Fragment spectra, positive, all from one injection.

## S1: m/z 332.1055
132.0755 18
140.0105 261
149.0559 34
167.1064 17
177.0264 421 [C4H11NaO4P+ (C8H13NS lost)]
178.0302 56
195.0351 66
211.0772 18
229.0688 17
244.9987 28 [C7H11NaO4PS+ (C5H13N lost)]
267.1900 21
276.0504 17
294.2101 39
312.2192 17
330.1623 24
332.1043 1000 [C12H24NNaO4PS+ precursor]
Interpretation: C12H24NNaO4PS+; most likely C12H24NO4PS as [M+Na]+. No structure assigned. This ion alone may not settle the call. Retention 3.6 min.

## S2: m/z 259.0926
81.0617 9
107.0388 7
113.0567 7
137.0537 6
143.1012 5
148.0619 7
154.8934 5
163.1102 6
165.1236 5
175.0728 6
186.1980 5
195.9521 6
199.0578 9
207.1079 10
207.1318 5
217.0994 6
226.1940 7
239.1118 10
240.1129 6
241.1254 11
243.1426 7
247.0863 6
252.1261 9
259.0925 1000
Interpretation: Best ion formula, uncertain: C13H16NaO4+. A better scan would help confirm this. Retention 3.6 min.

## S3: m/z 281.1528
95.0793 39
111.0760 27
183.0776 43
187.1081 42
197.0574 141 [C13H9O2+ (C6H12 lost)]
198.0612 78
199.0746 67 [C13H11O2+ (C6H10 lost)]
207.0858 40
210.0681 63
211.0745 674 [C14H11O2+ (C5H10 lost)]
212.0753 171
219.0520 31
225.0892 263 [C15H13O2+ (C4H8 lost)]
226.0928 83
233.1314 38 [C18H17+ (CH4O2 lost)]
235.0934 33
236.1473 34
243.0634 33
243.8522 28
253.1233 35 [C17H17O2+ (C2H4 lost)]
263.1408 47 [C19H19O+ (H2O lost)]
264.1494 40
265.1794 29
281.1525 1000 [C19H21O2+ precursor]
Interpretation: C19H21O2+; most likely C19H20O2 as [M+H]+. No structure assigned. Retention 3.6 min.
Candidates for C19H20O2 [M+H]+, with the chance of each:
Oc1ccc2cc1-c1cc(ccc1O)CCCC=CCC2 (in silico) (0.07)
Oc1ccc2cc1Oc1ccc(cc1)CCCC=CCC2 (0.04)
not listed (0.89)

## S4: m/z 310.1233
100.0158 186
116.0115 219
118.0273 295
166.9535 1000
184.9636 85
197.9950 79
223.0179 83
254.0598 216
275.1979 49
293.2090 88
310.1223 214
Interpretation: C12H25NO4PS+; most likely C12H24NO4PS as [M+H]+. No structure assigned. Retention 3.6 min.

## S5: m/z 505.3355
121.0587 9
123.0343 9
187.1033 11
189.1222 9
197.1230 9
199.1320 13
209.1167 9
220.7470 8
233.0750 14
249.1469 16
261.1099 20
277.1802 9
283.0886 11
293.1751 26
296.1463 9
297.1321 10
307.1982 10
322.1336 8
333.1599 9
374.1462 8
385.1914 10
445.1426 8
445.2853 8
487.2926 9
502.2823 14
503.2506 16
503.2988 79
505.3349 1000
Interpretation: Best ion formula, uncertain: C24H50NaO9+. This ion alone may not settle the call. Retention 3.6 min.

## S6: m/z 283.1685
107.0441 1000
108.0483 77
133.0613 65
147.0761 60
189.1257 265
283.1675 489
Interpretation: Best ion formula, uncertain: C19H23O2+. A better scan would help confirm this. Much of the strong signal is not assigned to this ion. Retention 3.5 min.

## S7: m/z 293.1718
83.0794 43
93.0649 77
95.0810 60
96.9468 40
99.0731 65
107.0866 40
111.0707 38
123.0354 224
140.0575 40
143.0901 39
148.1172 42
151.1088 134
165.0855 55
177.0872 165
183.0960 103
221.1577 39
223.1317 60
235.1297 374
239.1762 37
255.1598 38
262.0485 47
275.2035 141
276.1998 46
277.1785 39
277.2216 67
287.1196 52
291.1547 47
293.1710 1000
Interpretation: Best ion formula, uncertain: C15H26NaO4+. Retention 3.6 min.

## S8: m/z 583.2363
201.1262 17
213.0927 8
219.1350 12
223.0945 10
249.1484 10 [C15H21O3+]
283.0231 8
321.1713 17 [C18H25O5+]
332.1090 14
345.1368 10 [C12H25O11+]
349.1715 10
379.2452 11
387.2010 18
389.6716 8
403.1691 33 [C20H28NaO7+ (C6H12O6 lost)]
417.2818 8
439.2602 8
463.1956 60
464.1945 17
465.2743 9
503.3276 9
523.2132 127 [C24H36NaO11+ (C2H4O2 lost)]
524.2162 52
525.2239 11 [C24H38NaO11+ (C2H2O2 lost)]
563.3593 10
580.3510 100
581.3602 117
581.4510 9
583.2354 1000 [C26H40NaO13+ precursor]
Interpretation: Best ion formula, uncertain: C26H40NaO13+. A better scan would help confirm this. Retention 3.6 min.

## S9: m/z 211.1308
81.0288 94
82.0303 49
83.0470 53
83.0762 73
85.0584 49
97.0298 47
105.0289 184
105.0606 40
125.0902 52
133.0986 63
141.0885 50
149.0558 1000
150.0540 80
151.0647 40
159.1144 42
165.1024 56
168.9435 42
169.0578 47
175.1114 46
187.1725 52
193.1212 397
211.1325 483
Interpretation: The ion is C12H19O3+. A better scan would help confirm this. Much of the strong signal is not assigned to this ion. Retention 3.6 min.

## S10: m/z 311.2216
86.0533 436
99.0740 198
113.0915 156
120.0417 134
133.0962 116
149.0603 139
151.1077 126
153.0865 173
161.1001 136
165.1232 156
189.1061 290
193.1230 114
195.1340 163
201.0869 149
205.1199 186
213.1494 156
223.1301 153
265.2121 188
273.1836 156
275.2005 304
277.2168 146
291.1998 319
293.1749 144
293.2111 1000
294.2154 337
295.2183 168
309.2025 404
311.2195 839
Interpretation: Best ion formula, uncertain: C18H31O4+. Much of the strong signal is not assigned to this ion. Retention 3.5 min.

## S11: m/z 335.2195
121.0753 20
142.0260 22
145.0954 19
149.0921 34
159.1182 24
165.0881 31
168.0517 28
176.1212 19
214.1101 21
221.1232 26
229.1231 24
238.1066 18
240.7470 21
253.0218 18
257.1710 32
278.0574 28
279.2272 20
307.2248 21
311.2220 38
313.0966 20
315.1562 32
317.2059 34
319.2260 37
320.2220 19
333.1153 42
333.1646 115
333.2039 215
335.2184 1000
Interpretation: Best ion formula, uncertain: C20H31O4+. A better scan would help confirm this. Retention 3.5 min.

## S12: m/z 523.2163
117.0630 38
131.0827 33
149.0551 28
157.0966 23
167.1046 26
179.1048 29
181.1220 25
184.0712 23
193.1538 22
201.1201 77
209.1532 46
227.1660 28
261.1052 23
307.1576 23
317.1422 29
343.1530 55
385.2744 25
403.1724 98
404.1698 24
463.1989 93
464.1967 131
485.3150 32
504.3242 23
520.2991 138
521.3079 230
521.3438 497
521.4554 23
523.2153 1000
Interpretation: Best ion formula, uncertain: C24H36NaO11+. A better scan would help confirm this. Retention 3.6 min.

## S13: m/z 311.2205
86.0526 63
99.0757 76
107.0791 62
109.0989 76
120.0441 60
135.1117 79
139.1068 104
151.1077 95
155.1050 129 [C9H15O2+ (C9H16O2 lost)]
159.1135 98
163.1057 76
165.1205 63
173.0934 67
173.1294 72
175.1467 81 [C13H19+ (C5H12O4 lost)]
191.1075 68
193.1253 66
211.1335 138 [C12H19O3+ (C6H12O lost)]
257.1922 84
275.1985 307 [C18H27O2+ (2 H2O lost)]
276.2073 61
277.2166 127
291.1933 99
293.2097 1000 [C18H29O3+ (H2O lost)]
294.2162 293
295.2214 58
309.2033 242
311.2214 423 [C18H31O4+ precursor]
Interpretation: C18H31O4+; most likely C18H30O4 as [M+H]+. No structure assigned. Retention 3.6 min.

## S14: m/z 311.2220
85.0574 122
120.0424 96
121.0976 161
123.0777 90
125.0912 161
139.1067 120
149.0632 94
149.1295 136
155.1031 96
163.1091 189
165.0874 96
179.1097 103
189.1099 182 [C9H17O4+ (C9H14 lost)]
193.1202 147 [C12H17O2+ (C6H14O2 lost)]
195.1351 96 [C12H19O2+ (C6H12O2 lost)]
237.1557 111
249.1343 90
275.1593 88
275.1997 537 [C18H27O2+ (2 H2O lost)]
277.2163 120
291.1974 113
292.1815 94
292.2041 141
293.2094 1000 [C18H29O3+ (H2O lost)]
294.2173 189
295.2314 113
309.2036 302
311.2229 631 [C18H31O4+ precursor]
Interpretation: Best ion formula, uncertain: C18H31O4+. Retention 3.6 min.

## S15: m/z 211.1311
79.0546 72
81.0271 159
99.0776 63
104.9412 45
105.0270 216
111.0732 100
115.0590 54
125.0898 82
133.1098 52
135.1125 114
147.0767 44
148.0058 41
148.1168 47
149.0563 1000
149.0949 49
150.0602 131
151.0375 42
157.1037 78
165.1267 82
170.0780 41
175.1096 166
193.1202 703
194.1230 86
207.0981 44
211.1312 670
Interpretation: The ion is C12H19O3+. A better scan would help confirm this. Retention 3.6 min.

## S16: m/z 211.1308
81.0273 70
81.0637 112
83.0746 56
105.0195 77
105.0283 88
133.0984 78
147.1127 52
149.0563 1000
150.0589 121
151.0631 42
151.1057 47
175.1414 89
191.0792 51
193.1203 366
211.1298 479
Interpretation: The ion is C12H19O3+. A better scan would help confirm this. Much of the strong signal is not assigned to this ion. Retention 3.6 min.

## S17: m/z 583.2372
143.0838 34
149.0544 17
159.1180 25
201.1258 34
215.1407 17
223.0980 22
237.1843 15 [C15H25O2+]
256.1513 15
284.1335 17
323.1546 15
365.2395 16
403.1748 60 [C20H28NaO7+ (C6H12O6 lost)]
404.1809 21
463.1957 98
464.1918 38
465.1991 28
465.2659 16
523.2156 271
524.2231 104
531.2976 23
563.2799 17
566.2199 15
567.2904 22
580.2426 17
580.3531 240
581.2812 36
581.3654 211
583.2355 1000 [C26H40NaO13+ precursor]
Interpretation: Best ion formula, uncertain: C26H40NaO13+. A better scan would help confirm this. Retention 3.6 min.

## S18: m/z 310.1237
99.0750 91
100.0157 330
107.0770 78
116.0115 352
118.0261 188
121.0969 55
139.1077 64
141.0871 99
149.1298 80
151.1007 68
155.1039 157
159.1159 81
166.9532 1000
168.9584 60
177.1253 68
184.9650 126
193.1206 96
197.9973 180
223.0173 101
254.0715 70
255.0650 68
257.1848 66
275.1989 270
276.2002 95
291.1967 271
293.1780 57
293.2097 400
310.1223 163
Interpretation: Best ion formula, uncertain: C12H25NO4PS+. A better scan would help confirm this. Retention 3.6 min.

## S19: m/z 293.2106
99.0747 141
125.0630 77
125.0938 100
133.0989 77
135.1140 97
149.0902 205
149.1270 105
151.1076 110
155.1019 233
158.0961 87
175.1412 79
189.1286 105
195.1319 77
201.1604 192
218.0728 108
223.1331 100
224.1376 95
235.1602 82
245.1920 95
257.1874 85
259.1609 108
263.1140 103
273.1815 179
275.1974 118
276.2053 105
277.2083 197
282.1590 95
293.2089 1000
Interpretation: Best ion formula, uncertain: C18H29O3+. A better scan would help confirm this. Much of the strong signal is not assigned to this ion. Retention 3.6 min.

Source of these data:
Species: Homo sapiens
Mass spectrometer: maXis
Study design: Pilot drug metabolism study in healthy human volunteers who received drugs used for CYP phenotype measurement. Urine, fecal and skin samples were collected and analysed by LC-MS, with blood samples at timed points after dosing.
Clinical group: healthy
Material: skin
Title: DrugMetabolism
